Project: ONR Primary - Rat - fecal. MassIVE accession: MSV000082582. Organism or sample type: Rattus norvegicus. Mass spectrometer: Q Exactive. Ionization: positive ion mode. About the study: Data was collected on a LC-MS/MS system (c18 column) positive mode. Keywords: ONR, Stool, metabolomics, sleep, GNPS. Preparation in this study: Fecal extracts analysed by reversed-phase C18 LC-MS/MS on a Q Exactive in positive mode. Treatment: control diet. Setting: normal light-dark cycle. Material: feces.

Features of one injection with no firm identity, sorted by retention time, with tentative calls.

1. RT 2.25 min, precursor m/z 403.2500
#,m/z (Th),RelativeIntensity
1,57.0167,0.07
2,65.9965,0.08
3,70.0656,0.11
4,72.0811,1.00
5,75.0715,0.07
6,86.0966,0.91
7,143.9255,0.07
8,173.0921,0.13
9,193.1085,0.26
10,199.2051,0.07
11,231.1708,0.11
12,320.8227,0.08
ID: Low-mass fragments fit 173.0921 C7H13N2O3+, 86.0966 C5H12N+, 72.0811 C4H10N+, 70.0656 C4H8N+. Formula: undetermined. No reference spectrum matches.

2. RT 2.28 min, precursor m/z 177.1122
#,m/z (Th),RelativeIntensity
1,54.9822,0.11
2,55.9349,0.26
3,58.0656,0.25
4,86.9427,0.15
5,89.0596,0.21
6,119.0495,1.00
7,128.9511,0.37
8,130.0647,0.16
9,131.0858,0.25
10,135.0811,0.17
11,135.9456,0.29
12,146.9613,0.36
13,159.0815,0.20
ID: Likely formula C8H16O4 ([M+H]+, ion C8H17O4+). Some main peaks are unassigned, so the spectrum may be mixed.

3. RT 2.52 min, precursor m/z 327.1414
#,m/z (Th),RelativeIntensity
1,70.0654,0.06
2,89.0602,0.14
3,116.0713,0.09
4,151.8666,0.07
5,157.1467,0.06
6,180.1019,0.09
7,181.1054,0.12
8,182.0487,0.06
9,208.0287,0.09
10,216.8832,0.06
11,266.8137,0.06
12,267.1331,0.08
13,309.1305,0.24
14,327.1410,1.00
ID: Mass differences fit H2O to 309.1305. Low-mass fragments fit 116.0713 C5H10NO2+, 89.0602 C4H9O2+, 70.0654 C4H8N+. Formula: undetermined. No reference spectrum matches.

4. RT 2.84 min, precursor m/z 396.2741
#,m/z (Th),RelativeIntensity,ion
1,58.0655,0.04,C3H8N+
2,70.0655,0.03,C4H8N+
3,72.0812,0.04,C4H10N+
4,91.0543,0.05,C7H7+
5,120.0809,0.13,C8H10N+
6,121.0647,0.03,C8H9O+
7,219.1499,0.05,
8,258.2066,0.03,C14H28NO3+
9,282.1419,0.03,
10,369.8185,0.02,
11,378.2643,0.04,C22H36NO4+ (H2O lost)
12,396.2746,1.00,precursor
ID: Tentative composition C22H38NO5+. Estimated probability 0.71.

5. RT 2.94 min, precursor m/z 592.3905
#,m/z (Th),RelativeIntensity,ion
1,53.8984,0.04,
2,70.0655,0.09,
3,72.0813,0.07,
4,75.9213,0.04,
5,86.0968,0.05,
6,87.0444,0.06,C4H7O2+
7,89.0600,1.00,C4H9O2+
8,133.0860,0.78,C6H13O3+
9,151.1671,0.05,
10,177.1127,0.22,C8H17O4+
11,185.0274,0.06,
12,247.9261,0.06,
13,265.9381,0.06,
14,292.0201,0.05,
15,324.0394,0.06,
16,477.4541,0.06,
ID: Likely formula C26H54O13 ([M+NH4]+, ion C26H58NO13+). Estimated probability 0.80.
Structure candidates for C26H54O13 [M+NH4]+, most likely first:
CCOCCOCCOCCOCCOCCOCCOCCOCCOCCOCCOCCOCCO, p=16%
OCCOCCOCCOCCOCCOCCCCOCCOCCOCCOCCOCCOCCO, p=9%
none of these, p=75%

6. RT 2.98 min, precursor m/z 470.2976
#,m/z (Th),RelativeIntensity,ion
1,56.9466,0.06,
2,70.0656,0.54,C4H8N+
3,72.0815,0.11,C4H10N+
4,84.0126,0.05,
5,84.0450,0.39,C4H6NO+
6,84.0809,0.07,C5H10N+
7,86.0969,0.31,C5H12N+
8,101.0711,1.00,C4H9N2O+
9,107.9050,0.06,
10,123.9115,0.06,
11,132.1023,0.07,C6H14NO2+
12,143.1188,0.13,C7H15N2O+
13,162.9867,0.06,
14,171.1138,0.12,C8H15N2O2+
15,183.1130,0.54,C9H15N2O2+
16,197.1291,0.12,C10H17N2O2+
17,211.1089,0.27,C10H15N2O3+
18,229.1548,0.84,C11H21N2O3+
19,242.1515,0.27,
20,243.1351,0.32,C11H19N2O4+
21,289.7387,0.06,
22,339.1682,0.36,
ID: Likely formula C22H39N5O6 ([M+H]+, ion C22H40N5O6+). Estimated probability 0.84.

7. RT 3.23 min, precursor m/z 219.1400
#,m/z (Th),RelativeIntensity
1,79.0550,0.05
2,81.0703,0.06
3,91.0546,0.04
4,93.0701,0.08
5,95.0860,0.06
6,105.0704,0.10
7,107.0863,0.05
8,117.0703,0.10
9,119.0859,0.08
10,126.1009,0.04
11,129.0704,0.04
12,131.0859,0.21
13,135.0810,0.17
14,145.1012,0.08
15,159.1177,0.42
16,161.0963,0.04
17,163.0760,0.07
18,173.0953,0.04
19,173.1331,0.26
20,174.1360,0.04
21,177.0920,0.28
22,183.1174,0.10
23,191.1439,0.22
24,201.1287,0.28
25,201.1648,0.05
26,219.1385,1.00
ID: Mass differences fit H2O to 201.1287. Low-mass fragments fit 173.1331 C13H17+, 159.1177 C12H15+, 135.0810 C9H11O+, 131.0859 C10H11+, 129.0704 C10H9+, 119.0859 C9H11+, 117.0703 C9H9+, 107.0863 C8H11+, 105.0704 C8H9+, 95.0860 C7H11+, 93.0701 C7H9+, 91.0546 C7H7+, 81.0703 C6H9+, 79.0550 C6H7+. Formula: undetermined. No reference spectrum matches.

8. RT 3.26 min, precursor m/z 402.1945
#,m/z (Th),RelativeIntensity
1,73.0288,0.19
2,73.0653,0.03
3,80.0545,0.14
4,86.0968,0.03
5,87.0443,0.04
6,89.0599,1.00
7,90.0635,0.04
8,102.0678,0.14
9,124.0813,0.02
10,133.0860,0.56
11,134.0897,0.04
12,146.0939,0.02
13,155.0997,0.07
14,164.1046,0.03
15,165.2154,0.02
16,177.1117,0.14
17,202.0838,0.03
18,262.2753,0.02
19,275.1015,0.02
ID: Low-mass fragments fit 89.0599 C4H9O2+, 73.0288 C3H5O2+. Tentative formulas, best first: C19H32NO6S+, score 0.23. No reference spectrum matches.

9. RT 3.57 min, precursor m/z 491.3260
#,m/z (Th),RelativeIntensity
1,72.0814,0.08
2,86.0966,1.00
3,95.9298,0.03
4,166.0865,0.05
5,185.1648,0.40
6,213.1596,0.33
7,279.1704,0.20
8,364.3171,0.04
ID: Low-mass fragments fit 86.0966 C5H12N+, 72.0814 C4H10N+. Tentative formulas, best first: C31H43N2O3+, score 0.44. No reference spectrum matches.

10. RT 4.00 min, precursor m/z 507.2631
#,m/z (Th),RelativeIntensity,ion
1,84.9602,0.04,
2,109.1014,0.03,
3,126.0917,0.04,C7H12NO+
4,154.0658,0.17,C11H8N+
5,166.0859,0.03,
6,171.0918,1.00,C11H11N2+
7,180.1023,0.31,C10H14NO2+
8,203.0820,0.13,C11H11N2O2+
9,215.0825,0.12,C12H11N2O2+
10,235.1240,0.11,C16H15N2+
11,274.0360,0.03,
12,308.1519,0.13,C19H20N2O2+•
13,309.1595,0.25,C19H21N2O2+
14,310.1667,0.04,
15,371.1857,0.03,
16,382.1800,0.13,C26H24NO2+
17,401.1982,0.03,
18,419.2135,0.06,
19,434.2451,0.04,
20,437.2144,0.08,
21,465.2168,0.05,
22,466.2206,0.12,C25H30N4O5+•
23,483.2279,0.48,
24,484.2304,0.37,
25,489.3704,0.04,
26,501.2378,0.05,
27,502.2451,0.03,
28,507.2596,0.10,precursor
ID: Tentative composition C28H35N4O5+. Estimated probability 0.54.

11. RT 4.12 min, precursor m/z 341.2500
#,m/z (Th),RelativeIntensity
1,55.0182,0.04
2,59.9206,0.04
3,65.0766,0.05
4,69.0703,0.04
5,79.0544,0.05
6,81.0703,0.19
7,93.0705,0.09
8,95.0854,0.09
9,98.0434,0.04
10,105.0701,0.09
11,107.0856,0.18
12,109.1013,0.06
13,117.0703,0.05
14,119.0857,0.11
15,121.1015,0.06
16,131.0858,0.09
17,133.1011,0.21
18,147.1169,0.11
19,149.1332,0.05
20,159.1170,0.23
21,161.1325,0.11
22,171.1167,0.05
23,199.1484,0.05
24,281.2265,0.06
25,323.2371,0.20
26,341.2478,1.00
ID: Low-mass fragments fit 149.1332 C11H17+, 133.1011 C10H13+, 131.0858 C10H11+, 121.1015 C9H13+, 119.0857 C9H11+, 117.0703 C9H9+, 109.1013 C8H13+, 107.0856 C8H11+, 105.0701 C8H9+, 95.0854 C7H11+, 93.0705 C7H9+, 81.0703 C6H9+, 79.0544 C6H7+, 69.0703 C5H9+, 55.0182 C3H3O+. Formula: undetermined. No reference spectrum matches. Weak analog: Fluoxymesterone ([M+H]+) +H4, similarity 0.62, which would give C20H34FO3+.

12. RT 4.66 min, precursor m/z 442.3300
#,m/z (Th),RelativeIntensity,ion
1,69.0703,0.08,C5H9+
2,72.0812,0.53,C4H10N+
3,73.0016,0.07,
4,81.0703,0.10,C6H9+
5,91.0547,0.40,C7H7+
6,93.0703,0.13,C7H9+
7,95.0859,0.27,C7H11+
8,97.1012,0.12,C7H13+
9,105.0702,0.09,C8H9+
10,107.0862,0.10,C8H11+
11,119.0864,0.08,C9H11+
12,133.1017,0.07,C10H13+
13,135.1177,0.08,C10H15+
14,135.9134,0.06,
15,149.0969,0.30,C10H13O+
16,280.2278,0.08,C17H30NO2+
17,294.2433,0.23,C18H32NO2+
18,350.2343,0.15,
19,442.3344,1.00,precursor
ID: Tentative composition C28H44NO3+. This scan alone may not settle the call. Estimated probability 0.77.

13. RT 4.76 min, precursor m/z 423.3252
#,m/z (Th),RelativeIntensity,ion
1,83.8866,0.49,
2,95.0856,1.00,C7H11+
3,107.0854,0.56,C8H11+
4,118.1255,0.55,
5,121.1017,0.86,C9H13+
6,149.0956,0.93,C10H13O+
7,159.1179,0.50,C12H15+
8,231.8678,0.58,
9,276.2810,0.53,
10,277.6965,0.56,
ID: Tentative composition C29H43O2+. Estimated probability 0.71.

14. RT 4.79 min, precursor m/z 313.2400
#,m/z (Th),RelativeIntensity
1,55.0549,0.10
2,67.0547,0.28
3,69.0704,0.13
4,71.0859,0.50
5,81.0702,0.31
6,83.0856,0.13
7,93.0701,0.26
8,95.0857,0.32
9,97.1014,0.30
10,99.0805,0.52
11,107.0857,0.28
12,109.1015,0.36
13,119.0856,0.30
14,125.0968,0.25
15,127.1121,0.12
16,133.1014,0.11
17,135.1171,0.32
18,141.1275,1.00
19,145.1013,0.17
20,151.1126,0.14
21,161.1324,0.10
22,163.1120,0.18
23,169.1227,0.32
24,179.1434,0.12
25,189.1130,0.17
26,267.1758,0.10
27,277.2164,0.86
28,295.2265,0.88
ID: Low-mass fragments fit 151.1126 C10H15O+, 135.1171 C10H15+, 125.0968 C8H13O+, 109.1015 C8H13+, 107.0857 C8H11+, 99.0805 C6H11O+, 97.1014 C7H13+, 95.0857 C7H11+, 93.0701 C7H9+, 83.0856 C6H11+, 81.0702 C6H9+, 71.0859 C5H11+, 69.0704 C5H9+, 67.0547 C5H7+, 55.0549 C4H7+. Formula: undetermined. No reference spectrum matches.

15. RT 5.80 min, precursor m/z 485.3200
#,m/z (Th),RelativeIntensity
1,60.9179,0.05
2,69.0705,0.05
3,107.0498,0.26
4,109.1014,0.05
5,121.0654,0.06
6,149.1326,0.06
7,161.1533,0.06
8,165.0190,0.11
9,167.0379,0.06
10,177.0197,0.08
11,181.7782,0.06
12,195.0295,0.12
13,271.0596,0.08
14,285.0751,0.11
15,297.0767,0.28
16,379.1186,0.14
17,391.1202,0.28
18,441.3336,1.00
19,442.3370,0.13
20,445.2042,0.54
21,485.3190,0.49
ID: Low-mass fragments fit 161.1533 C9H21O2+, 149.1326 C11H17+, 121.0654 C8H9O+, 109.1014 C8H13+, 107.0498 C7H7O+, 69.0705 C5H9+. Formula: undetermined. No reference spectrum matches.

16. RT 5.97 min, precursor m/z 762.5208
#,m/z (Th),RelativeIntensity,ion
1,89.0598,0.21,C4H9O2+ (*CCOCCO)
2,133.0860,0.10,C6H13O3+ (*CCOCCOCCO)
3,199.1694,1.00,C12H23O2+ (*CCOC(=O)CCCCCCCCC)
4,200.1731,0.04,
ID: Likely CCCCCCCCCC(=O)OCCOCCOCCOCCOCCOCCOCCOCCOCCOCCOCCOCCOCCO (C36H72O15, [M+NH4]+). Estimated probability 0.73.
Structure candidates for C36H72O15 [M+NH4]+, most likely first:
CCCCCCCCCC(=O)OCCOCCOCCOCCOCCOCCOCCOCCOCCOCCOCCOCCOCCO, p=73%
none of these, p=27%

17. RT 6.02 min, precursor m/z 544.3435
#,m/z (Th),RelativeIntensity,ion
1,60.0813,0.04,
2,80.9480,0.02,
3,86.0967,0.20,C5H12N+
4,104.1072,0.84,C5H14NO+
5,105.1109,0.02,
6,125.0002,0.09,C2H6O4P+
7,184.0737,1.00,C5H15NO4P+
8,200.1727,0.03,
9,544.3418,0.08,precursor
ID: Probably LPC 20:4, C28H50NO7P, as [M+H]+. Estimated probability 0.87.

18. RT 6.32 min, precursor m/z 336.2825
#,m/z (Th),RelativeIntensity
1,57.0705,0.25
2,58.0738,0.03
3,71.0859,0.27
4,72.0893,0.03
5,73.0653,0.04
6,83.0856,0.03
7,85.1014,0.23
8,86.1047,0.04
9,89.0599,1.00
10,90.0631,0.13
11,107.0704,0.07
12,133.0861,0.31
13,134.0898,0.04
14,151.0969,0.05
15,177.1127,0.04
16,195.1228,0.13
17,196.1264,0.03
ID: [M+H]+ of C18H38O5; a weak lead is 2-[2-[2-(2-decoxyethoxy)ethoxy]ethoxy]ethanol, CCCCCCCCCCOCCOCCOCCOCCO or something close to it. Class: Organooxygen compounds. What was isolated is the M+1 isotope of that ion. Estimated probability 0.58.

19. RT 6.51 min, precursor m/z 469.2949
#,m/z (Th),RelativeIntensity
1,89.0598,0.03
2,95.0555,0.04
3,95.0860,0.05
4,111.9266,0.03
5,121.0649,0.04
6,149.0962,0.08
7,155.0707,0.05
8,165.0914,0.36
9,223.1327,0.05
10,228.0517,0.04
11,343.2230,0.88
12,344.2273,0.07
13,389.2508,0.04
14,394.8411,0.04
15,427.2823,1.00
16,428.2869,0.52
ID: Tentative composition C22H46O8P+. This scan alone may not settle the call.
